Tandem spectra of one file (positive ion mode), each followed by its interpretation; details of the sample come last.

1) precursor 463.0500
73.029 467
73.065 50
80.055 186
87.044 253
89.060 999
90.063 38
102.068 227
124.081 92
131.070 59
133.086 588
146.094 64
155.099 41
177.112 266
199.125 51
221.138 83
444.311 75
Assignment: Small ions: 133.086 C6H13O3+, 131.070 C6H11O3+, 89.060 C4H9O2+, 87.044 C4H7O2+, 73.065 C4H9O+, 73.029 C3H5O2+. Elutes at 3.4 min.

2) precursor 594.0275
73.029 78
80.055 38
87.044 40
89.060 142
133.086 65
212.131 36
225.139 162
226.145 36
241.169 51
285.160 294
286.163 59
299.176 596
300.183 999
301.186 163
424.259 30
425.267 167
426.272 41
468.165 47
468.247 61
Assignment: Small ions: 133.086 C6H13O3+, 89.060 C4H9O2+, 73.029 C3H5O2+. Elutes at 3.4 min.

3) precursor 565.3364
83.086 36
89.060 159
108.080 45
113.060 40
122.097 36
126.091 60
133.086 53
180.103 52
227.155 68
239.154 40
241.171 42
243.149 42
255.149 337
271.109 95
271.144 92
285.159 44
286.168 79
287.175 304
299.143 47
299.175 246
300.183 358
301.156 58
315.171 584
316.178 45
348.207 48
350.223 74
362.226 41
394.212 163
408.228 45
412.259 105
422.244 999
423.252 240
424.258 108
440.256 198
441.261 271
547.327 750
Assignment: Ion formula probably C32H45N4O5+. This scan alone may not settle the call. Elutes at 3.4 min.
Assigned peaks: m/z 108.080 C7H10N+; m/z 113.060 C6H9O2+; m/z 126.091 C7H12NO+; m/z 243.149 C15H19N2O+; m/z 255.149 C16H19N2O+; m/z 271.144 C16H19N2O2+; m/z 285.159 C17H21N2O2+; m/z 287.175 C17H23N2O2+; m/z 299.143 C22H19O+; m/z 299.175 C18H23N2O2+; m/z 300.183 C18H24N2O2+•; m/z 301.156 C17H21N2O3+; m/z 315.171 C18H23N2O3+; m/z 348.207 C22H26N3O+; m/z 350.223 C22H28N3O+; m/z 394.212 C23H28N3O3+ (loss of C9H17NO2); m/z 408.228 C24H30N3O3+ (loss of C8H15NO2); m/z 412.259 C24H34N3O3+ (loss of C8H11NO2); m/z 422.244 C25H32N3O3+ (loss of C7H13NO2); m/z 440.256 C25H34N3O4+ (loss of C7H11NO); m/z 441.261 C25H35N3O4+•; m/z 547.327 C32H43N4O4+ (loss of H2O)

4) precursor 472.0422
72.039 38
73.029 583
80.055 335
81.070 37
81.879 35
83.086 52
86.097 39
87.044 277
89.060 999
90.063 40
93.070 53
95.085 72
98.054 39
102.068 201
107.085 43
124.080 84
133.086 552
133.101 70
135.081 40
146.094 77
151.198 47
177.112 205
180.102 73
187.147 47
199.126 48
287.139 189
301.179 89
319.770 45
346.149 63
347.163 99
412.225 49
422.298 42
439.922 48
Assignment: Formula candidates: C13H19N3O12PS+, score 0.14. Small ions: 133.101 C10H13+, 133.086 C6H13O3+, 95.085 C7H11+, 93.070 C7H9+, 89.060 C4H9O2+, 87.044 C4H7O2+, 83.086 C6H11+, 73.029 C3H5O2+. Elutes at 3.5 min.

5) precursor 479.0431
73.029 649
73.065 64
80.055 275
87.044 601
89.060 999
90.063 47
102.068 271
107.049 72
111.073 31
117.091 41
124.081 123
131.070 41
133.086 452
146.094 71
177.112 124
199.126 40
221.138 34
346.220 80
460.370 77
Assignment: Formula candidates: C13H20O17P+, score 0.20; C16H19N2O11S2+, score 0.12. Small ions: 133.086 C6H13O3+, 107.049 C7H7O+, 89.060 C4H9O2+, 87.044 C4H7O2+, 73.065 C4H9O+, 73.029 C3H5O2+. Elutes at 3.5 min.

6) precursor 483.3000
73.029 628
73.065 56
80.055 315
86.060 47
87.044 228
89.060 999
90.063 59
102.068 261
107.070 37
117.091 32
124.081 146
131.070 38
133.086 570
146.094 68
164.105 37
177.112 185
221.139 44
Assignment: Small ions: 133.086 C6H13O3+, 89.060 C4H9O2+, 87.044 C4H7O2+, 73.065 C4H9O+, 73.029 C3H5O2+. Elutes at 3.5 min.

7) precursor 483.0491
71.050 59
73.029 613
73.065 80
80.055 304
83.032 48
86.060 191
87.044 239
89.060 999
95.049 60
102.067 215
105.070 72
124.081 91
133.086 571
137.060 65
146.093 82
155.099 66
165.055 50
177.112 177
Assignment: Small ions: 133.086 C6H13O3+, 105.070 C8H9+, 95.049 C6H7O+, 89.060 C4H9O2+, 87.044 C4H7O2+, 86.060 C4H8NO+, 73.065 C4H9O+, 73.029 C3H5O2+. Elutes at 3.5 min.

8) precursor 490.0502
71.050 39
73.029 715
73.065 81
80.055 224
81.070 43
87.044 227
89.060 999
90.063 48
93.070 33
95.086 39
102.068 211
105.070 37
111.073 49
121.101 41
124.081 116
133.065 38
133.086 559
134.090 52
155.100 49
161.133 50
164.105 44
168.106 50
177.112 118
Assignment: Small ions: 161.133 C12H17+, 133.086 C6H13O3+, 89.060 C4H9O2+, 87.044 C4H7O2+, 73.065 C4H9O+, 73.029 C3H5O2+. Elutes at 3.5 min.

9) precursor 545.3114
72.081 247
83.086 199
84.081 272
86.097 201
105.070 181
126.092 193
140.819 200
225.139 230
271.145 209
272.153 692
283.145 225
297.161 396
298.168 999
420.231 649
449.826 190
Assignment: Small ions: 126.092 C7H12NO+, 105.070 C8H9+, 86.097 C5H12N+, 84.081 C5H10N+, 83.086 C6H11+. Elutes at 3.5 min.

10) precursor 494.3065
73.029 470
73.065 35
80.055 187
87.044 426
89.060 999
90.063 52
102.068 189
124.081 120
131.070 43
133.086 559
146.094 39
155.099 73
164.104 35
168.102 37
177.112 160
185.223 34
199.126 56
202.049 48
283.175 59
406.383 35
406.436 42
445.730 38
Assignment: Small ions: 133.086 C6H13O3+, 89.060 C4H9O2+, 87.044 C4H7O2+, 73.029 C3H5O2+. Elutes at 3.5 min.

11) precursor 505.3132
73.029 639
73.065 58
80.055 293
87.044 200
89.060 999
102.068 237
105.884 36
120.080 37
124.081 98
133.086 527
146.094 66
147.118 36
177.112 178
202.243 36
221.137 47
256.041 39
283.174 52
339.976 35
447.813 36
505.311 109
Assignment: Small ions: 133.086 C6H13O3+, 89.060 C4H9O2+, 87.044 C4H7O2+, 73.065 C4H9O+, 73.029 C3H5O2+. Elutes at 3.5 min.

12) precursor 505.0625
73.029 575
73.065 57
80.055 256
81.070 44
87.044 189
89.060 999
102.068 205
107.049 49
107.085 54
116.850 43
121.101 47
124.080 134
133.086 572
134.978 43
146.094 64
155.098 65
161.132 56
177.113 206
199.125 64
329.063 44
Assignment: Small ions: 133.086 C6H13O3+, 107.085 C8H11+, 89.060 C4H9O2+, 87.044 C4H7O2+, 73.065 C4H9O+, 73.029 C3H5O2+. Elutes at 3.5 min.

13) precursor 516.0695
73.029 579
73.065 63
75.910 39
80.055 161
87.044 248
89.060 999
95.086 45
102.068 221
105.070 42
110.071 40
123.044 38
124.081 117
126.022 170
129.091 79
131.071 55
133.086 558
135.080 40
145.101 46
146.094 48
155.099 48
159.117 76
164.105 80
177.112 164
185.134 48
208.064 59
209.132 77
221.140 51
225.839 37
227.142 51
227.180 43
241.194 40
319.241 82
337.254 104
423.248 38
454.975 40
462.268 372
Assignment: Small ions: 159.117 C12H15+, 133.086 C6H13O3+, 131.071 C6H11O3+, 129.091 C7H13O2+, 89.060 C4H9O2+, 87.044 C4H7O2+, 73.065 C4H9O+, 73.029 C3H5O2+. Elutes at 3.5 min.

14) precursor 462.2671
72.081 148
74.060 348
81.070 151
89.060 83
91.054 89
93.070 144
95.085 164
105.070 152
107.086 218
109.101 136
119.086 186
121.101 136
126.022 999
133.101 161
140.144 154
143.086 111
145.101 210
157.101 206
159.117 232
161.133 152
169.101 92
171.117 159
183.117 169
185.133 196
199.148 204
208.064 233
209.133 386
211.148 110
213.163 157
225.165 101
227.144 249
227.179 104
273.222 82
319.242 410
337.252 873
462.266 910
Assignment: Ion formula probably C26H40NO4S+. Elutes at 3.6 min.
Assigned peaks: m/z 72.081 C4H10N+; m/z 74.060 C3H8NO+; m/z 81.070 C6H9+; m/z 91.054 C7H7+; m/z 93.070 C7H9+; m/z 95.085 C7H11+; m/z 105.070 C8H9+; m/z 107.086 C8H11+; m/z 109.101 C8H13+; m/z 119.086 C9H11+; m/z 126.022 C2H8NO3S+; m/z 133.101 C10H13+; m/z 140.144 C9H18N+; m/z 143.086 C11H11+; m/z 145.101 C11H13+; m/z 157.101 C12H13+; m/z 159.117 C12H15+; m/z 161.133 C12H17+; m/z 169.101 C13H13+; m/z 171.117 C13H15+; m/z 183.117 C14H15+; m/z 185.133 C14H17+; m/z 199.148 C15H19+; m/z 208.064 C7H14NO4S+; m/z 209.133 C16H17+; m/z 211.148 C16H19+; m/z 225.165 C17H21+; m/z 227.144 C16H19O+; m/z 227.179 C17H23+; m/z 273.222 C19H29O+ (loss of C7H11NO3S); m/z 319.242 C24H31+ (loss of C2H9NO4S); m/z 337.252 C24H33O+ (loss of C2H7NO3S); m/z 462.266 C26H40NO4S+ (precursor)

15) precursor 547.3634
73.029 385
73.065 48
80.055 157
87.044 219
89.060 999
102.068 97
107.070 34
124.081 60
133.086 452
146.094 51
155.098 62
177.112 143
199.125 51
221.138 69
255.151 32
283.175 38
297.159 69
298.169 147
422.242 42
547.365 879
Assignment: Small ions: 133.086 C6H13O3+, 89.060 C4H9O2+, 87.044 C4H7O2+, 73.029 C3H5O2+. Elutes at 3.6 min.

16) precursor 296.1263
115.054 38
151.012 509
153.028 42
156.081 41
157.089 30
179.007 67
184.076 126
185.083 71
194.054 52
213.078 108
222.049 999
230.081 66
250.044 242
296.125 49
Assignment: The ion is C16H19NNaO3+. Another ion of the same compound would help confirm this. Much of the strong signal is not assigned to this ion. Elutes at 3.6 min.

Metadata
Listed for the study as a whole: Homo sapiens, Solanum lycopersicum
Mass spectrometer: Q Exactive
Preparation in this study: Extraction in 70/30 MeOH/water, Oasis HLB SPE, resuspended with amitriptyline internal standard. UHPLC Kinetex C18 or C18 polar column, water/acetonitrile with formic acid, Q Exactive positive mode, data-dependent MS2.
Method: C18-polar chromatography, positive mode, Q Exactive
Extract: 70/30 methanol/water, SPE
Material: mixture of extracts
Group: mixture percent fecal 1_fecal 2_tomato_serum: 50_50_0_0
Dataset: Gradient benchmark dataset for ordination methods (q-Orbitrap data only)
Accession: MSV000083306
